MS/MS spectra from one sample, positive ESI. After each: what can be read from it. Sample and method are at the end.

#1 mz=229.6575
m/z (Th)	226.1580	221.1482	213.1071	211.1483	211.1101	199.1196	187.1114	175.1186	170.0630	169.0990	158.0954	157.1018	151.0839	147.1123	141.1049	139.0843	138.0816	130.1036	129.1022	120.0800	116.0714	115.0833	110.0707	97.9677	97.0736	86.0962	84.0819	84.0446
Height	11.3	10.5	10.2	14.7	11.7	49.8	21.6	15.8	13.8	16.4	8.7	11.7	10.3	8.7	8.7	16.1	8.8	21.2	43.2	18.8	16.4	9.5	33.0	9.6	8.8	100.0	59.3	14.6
Not annotated. tR 46 s.

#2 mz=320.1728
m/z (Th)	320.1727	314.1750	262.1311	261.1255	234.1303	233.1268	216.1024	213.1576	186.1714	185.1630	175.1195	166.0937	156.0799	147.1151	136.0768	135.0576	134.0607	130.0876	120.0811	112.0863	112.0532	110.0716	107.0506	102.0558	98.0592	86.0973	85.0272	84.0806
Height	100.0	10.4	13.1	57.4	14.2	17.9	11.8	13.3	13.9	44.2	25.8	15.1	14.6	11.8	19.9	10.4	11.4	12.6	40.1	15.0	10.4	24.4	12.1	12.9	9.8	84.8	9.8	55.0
Tentative composition C15H22N5O3+. This scan alone may not settle the call. tR 40 s.
Fragment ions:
  320.1727 = C15H22N5O3+ (precursor)
  261.1255 = C14H17N2O3+ (CH5N3 lost)
  233.1268 = C11H15N5O+•
  216.1024 = C13H14NO2+ (C2H8N4O lost)
  175.1195 = C6H15N4O2+ (C9H7NO lost)
  136.0768 = C8H10NO+ (C7H12N4O2 lost)
  134.0607 = C8H8NO+ (C7H14N4O2 lost)
  120.0811 = C8H10N+
  112.0863 = C5H10N3+
  110.0716 = C5H8N3+
  102.0558 = C4H8NO2+
  86.0973 = C5H12N+
  84.0806 = C5H10N+

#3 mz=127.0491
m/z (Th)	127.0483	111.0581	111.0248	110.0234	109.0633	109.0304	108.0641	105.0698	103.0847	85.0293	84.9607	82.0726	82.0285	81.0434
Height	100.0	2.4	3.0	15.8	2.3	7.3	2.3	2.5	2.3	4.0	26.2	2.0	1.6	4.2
Precursor loses NH3 to 110.0234, CH2O2 to 81.0434. Low-mass fragments fit 110.0234 C5H4NO2+, 85.0293 C4H5O2+, 82.0285 C4H4NO+. tR 49 s.

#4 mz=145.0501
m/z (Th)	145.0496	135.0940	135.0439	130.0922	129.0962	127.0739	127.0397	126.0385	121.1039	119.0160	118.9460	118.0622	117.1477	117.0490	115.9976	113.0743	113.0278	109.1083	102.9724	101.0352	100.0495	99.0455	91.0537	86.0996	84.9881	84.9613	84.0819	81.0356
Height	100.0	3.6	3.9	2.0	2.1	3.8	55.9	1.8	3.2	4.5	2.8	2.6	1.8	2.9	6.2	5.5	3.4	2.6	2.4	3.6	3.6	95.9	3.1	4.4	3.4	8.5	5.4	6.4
Ion formula C6H9O4+; adduct and structure open. This scan alone may not settle the call. tR 38 s.

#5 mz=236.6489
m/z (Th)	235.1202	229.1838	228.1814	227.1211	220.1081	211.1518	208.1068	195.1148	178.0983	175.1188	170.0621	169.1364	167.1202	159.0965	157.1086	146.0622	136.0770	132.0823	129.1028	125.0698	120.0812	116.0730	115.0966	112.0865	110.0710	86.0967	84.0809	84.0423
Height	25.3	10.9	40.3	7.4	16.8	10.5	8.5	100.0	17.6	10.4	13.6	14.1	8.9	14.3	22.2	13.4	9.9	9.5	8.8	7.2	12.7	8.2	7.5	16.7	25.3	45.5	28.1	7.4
Unknown. tR 42 s.

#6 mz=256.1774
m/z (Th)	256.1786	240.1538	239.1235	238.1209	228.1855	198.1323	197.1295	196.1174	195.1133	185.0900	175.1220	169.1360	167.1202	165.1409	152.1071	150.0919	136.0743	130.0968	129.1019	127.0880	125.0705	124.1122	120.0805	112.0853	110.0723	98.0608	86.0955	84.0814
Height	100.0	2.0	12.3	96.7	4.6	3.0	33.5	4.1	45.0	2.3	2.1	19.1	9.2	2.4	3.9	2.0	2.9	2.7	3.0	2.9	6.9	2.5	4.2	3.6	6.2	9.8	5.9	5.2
Ion formula C11H22N5O2+; adduct and structure open. This scan alone may not settle the call. tR 42 s.

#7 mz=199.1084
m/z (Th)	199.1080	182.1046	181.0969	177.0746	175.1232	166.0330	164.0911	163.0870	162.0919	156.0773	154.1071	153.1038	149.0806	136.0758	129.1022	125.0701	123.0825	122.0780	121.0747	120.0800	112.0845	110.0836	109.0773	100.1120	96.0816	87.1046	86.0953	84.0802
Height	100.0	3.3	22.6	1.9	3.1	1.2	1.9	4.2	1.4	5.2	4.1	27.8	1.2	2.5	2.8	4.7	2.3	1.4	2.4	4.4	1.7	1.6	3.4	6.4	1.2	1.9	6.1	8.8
Ion formula C9H15N2O3+; adduct and structure open. This scan alone may not settle the call. tR 38 s.

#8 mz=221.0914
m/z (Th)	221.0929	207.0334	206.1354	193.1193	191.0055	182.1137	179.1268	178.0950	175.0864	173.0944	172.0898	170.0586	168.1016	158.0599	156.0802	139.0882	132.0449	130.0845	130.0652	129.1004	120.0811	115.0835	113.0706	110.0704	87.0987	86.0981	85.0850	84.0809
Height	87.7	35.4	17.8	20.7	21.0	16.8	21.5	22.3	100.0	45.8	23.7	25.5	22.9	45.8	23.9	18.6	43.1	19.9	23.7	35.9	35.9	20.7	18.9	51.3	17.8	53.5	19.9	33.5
Ion formula C11H13N2O3+; adduct and structure open. This scan alone may not settle the call. tR 43 s.

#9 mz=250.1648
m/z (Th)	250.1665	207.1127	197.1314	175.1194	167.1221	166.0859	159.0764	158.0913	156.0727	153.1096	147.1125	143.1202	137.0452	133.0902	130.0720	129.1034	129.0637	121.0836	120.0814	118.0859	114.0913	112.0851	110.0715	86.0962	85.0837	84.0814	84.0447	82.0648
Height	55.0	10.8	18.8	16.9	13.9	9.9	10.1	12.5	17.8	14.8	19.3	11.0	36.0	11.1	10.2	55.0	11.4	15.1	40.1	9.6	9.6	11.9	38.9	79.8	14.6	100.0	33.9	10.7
Low-mass fragments fit 129.1034 C6H13N2O+, 120.0814 C8H10N+, 118.0859 C5H12NO2+, 86.0962 C5H12N+, 84.0814 C5H10N+. Often a marker: 120.0814 (phenylalanine immonium), 86.0962 (leucine or isoleucine immonium), 84.0814 (lysine or pipecolate immonium); isomers are possible. tR 46 s.

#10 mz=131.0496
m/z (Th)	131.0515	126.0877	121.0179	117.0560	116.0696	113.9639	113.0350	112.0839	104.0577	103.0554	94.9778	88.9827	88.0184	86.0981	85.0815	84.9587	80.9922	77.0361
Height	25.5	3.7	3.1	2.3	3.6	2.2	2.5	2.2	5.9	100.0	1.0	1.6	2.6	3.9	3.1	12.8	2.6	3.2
Ion formula C9H7O+; adduct and structure open. This scan alone may not settle the call. tR 42 s.
Fragment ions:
  103.0554 = C8H7+ (CO lost)

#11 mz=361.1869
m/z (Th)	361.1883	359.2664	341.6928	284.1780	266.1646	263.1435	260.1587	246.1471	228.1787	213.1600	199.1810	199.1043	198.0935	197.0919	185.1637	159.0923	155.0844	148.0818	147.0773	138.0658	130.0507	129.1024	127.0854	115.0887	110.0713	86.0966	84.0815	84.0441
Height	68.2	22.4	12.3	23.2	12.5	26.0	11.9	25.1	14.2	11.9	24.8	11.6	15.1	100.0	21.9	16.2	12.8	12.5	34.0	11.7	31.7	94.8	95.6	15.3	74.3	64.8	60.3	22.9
Low-mass fragments fit 138.0658 C6H8N3O+, 130.0507 C5H8NO3+, 110.0713 C5H8N3+, 86.0966 C5H12N+, 84.0815 C5H10N+, 84.0441 C4H6NO+. Often a marker: 110.0713 (histidine immonium), 86.0966 (leucine or isoleucine immonium), 84.0815 (lysine or pipecolate immonium); isomers are possible. tR 51 s.

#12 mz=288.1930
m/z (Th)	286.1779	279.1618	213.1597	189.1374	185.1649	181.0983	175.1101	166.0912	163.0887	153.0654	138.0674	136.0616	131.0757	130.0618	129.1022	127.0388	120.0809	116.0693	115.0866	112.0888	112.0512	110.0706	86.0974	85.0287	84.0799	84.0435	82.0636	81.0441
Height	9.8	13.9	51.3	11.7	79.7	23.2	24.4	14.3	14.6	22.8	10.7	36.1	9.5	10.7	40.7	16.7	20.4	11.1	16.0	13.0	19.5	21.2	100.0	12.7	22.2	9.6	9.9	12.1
Likely formula C13H25N3O4 ([M+H]+, ion C13H26N3O4+). tR 44 s.
Structure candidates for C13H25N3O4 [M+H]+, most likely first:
  Ile-Val-Gly, CCC(C)C(N)C(=O)NC(C(=O)NCC(=O)O)C(C)C: 14%
  Ile-Gly-Val, CCC(C)C(N)C(=O)NCC(=O)NC(C(=O)O)C(C)C: 11%
  Gly-Ile-Val, CCC(C)C(NC(=O)CN)C(=O)NC(C(=O)O)C(C)C: 8%
  Val-Ile-Gly, CCC(C)C(NC(=O)C(N)C(C)C)C(=O)NCC(=O)O: 8%
  something else: 59%
Fragment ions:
  213.1597 = C11H21N2O2+ (C2H5NO2 lost)
  185.1649 = C10H21N2O+ (C3H5NO3 lost)
  175.1101 = C10H13N3+•
  153.0654 = C7H9N2O2+ (C6H17NO2 lost)
  136.0616 = C4H10NO4+ (C9H16N2 lost)
  130.0618 = C4H8N3O2+ (C9H18O2 lost)
  129.1022 = C6H13N2O+ (C7H13NO3 lost)
  127.0388 = C6H7O3+ (C7H19N3O lost)
  120.0809 = C8H10N+ (C5H16N2O4 lost)
  115.0866 = C5H11N2O+ (C8H15NO3 lost)
  112.0512 = C4H6N3O+ (C9H20O3 lost)
  110.0706 = C5H8N3+ (C8H18O4 lost)
  86.0974 = C5H12N+
  85.0287 = C4H5O2+
  84.0435 = C4H6NO+
  81.0441 = C4H5N2+

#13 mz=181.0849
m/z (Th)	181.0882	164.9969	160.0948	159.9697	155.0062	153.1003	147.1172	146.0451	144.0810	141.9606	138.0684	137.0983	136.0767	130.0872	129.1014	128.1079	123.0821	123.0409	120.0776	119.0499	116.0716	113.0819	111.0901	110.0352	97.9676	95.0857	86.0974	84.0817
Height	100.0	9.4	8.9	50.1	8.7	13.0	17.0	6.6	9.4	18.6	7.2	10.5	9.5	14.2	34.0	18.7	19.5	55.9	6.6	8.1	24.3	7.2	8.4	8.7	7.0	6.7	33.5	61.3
Low-mass fragments fit 144.0810 C10H10N+, 136.0767 C8H10NO+, 130.0872 C6H12NO2+, 116.0716 C5H10NO2+, 113.0819 C4H9N4+, 95.0857 C7H11+. Often a marker: 136.0767 (tyrosine immonium); isomers are possible. tR 39 s.

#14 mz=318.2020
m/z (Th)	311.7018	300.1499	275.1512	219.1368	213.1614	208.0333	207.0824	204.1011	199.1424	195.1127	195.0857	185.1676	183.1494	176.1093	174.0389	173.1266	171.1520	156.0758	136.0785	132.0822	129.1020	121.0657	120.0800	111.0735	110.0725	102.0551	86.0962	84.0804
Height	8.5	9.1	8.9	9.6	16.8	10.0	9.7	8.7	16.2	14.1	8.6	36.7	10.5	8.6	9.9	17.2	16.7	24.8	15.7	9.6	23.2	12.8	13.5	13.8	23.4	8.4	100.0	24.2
Likely formula C14H27N3O5 ([M+H]+, ion C14H28N3O5+). This scan alone may not settle the call. tR 47 s.
Structure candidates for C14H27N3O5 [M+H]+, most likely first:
  Ile-Val-Ser, CCC(C)C(N)C(=O)NC(C(=O)NC(CO)C(=O)O)C(C)C: 12%
  Leu-Val-Ser, CC(C)CC(N)C(=O)NC(C(=O)NC(CO)C(=O)O)C(C)C: 8%
  Val-Leu-Ser, CC(C)CC(NC(=O)C(N)C(C)C)C(=O)NC(CO)C(=O)O: 7%
  Val-Ile-Ser, CCC(C)C(NC(=O)C(N)C(C)C)C(=O)NC(CO)C(=O)O: 6%
  Ile-Ser-Val, CCC(C)C(N)C(=O)NC(CO)C(=O)NC(C(=O)O)C(C)C: 5%
  something else: 62%
Fragment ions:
  213.1614 = C11H21N2O2+ (C3H7NO3 lost)
  204.1011 = C12H14NO2+ (C2H14N2O3 lost)
  183.1494 = C10H19N2O+ (C4H9NO4 lost)
  174.0389 = C6H8NO5+ (C8H20N2 lost)
  129.1020 = C6H13N2O+ (C8H15NO4 lost)
  121.0657 = C8H9O+ (C6H19N3O4 lost)
  120.0800 = C8H10N+ (C6H18N2O5 lost)
  102.0551 = C4H8NO2+
  86.0962 = C5H12N+
  84.0804 = C5H10N+

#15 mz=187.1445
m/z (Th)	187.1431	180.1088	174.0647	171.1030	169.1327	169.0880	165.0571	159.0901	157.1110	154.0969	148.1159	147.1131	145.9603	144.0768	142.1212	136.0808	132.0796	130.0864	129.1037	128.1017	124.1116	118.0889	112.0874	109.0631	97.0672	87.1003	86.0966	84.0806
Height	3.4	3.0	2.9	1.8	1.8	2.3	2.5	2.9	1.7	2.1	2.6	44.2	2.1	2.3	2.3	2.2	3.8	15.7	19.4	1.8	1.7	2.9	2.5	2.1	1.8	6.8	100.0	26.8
Ion formula C9H19N2O2+; adduct and structure open. This scan alone may not settle the call. tR 40 s.
Fragment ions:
  187.1431 = C9H19N2O2+ (precursor)
  147.1131 = C6H15N2O2+ (C3H4 lost)
  130.0864 = C6H12NO2+ (C3H7N lost)
  86.0966 = C5H12N+ (C4H7NO2 lost)
  84.0806 = C5H10N+ (C4H9NO2 lost)

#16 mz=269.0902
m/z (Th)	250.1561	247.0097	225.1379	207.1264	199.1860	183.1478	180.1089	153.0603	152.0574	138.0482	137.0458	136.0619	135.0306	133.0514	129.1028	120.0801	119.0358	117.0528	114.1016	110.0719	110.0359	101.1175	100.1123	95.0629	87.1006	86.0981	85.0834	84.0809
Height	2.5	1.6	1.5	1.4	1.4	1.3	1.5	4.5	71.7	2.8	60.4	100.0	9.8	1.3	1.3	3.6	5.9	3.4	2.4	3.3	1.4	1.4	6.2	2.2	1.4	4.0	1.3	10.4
Low-mass fragments fit 100.1123 C6H14N+, 84.0809 C5H10N+. tR 36 s.

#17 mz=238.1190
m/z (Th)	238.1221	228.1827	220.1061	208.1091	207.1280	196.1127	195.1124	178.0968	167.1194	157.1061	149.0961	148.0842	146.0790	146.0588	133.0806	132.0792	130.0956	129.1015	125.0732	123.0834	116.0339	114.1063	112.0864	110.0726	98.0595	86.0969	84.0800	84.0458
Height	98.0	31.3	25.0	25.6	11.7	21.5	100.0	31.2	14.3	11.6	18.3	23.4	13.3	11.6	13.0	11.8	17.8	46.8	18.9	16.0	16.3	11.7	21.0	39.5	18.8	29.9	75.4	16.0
Precursor loses CH2O to 208.1091, HNCO to 195.1124, C2H4O2 to 178.0968. Ranked ion formulas (unconfirmed): C11H16N3O3+ (score 0.89, explains 66%). Top candidate: [M+H]+ of C11H15N3O3. Under C11H16N3O3+: assigned ions: 208.1091 C10H14N3O2+, 195.1124 C10H15N2O2+, 178.0968 C9H12N3O+, 149.0961 C10H13O+, 129.1015 C6H13N2O+, 116.0339 C4H6NO3+, 112.0864 C5H10N3+, 98.0595 C5H8NO+, 86.0969 C5H12N+, 84.0800 C5H10N+. tR 38 s.

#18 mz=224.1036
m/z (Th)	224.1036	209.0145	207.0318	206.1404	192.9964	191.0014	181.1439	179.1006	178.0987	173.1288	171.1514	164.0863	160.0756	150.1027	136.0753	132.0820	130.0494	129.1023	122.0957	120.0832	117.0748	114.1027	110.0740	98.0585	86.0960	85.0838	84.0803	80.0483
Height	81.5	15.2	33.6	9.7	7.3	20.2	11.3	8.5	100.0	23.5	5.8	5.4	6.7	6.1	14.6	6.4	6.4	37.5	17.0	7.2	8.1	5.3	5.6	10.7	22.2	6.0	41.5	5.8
Likely formula C10H13N3O3 ([M+H]+, ion C10H14N3O3+). tR 49 s.

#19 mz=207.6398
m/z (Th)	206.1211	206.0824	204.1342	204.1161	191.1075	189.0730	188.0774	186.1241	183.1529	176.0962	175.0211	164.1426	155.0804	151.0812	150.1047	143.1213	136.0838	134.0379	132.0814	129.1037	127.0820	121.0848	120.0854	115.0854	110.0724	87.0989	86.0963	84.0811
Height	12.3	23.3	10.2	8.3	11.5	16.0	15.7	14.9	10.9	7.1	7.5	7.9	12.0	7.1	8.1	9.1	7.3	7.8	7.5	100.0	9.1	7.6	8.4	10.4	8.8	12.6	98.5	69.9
No confident match or formula. tR 45 s.

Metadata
Organism: Eggerthella lenta
Mass spectrometer: maXis
Preparation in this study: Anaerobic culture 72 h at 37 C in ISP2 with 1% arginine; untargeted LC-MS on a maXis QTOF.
Medium: ISP2 with 1% arginine
Time: 72 h
Method: maXis
Strain: AB8n2
Setting: anaerobic, 37 C
Dataset: UCSF E lenta cultures of 30 isolates
Accession: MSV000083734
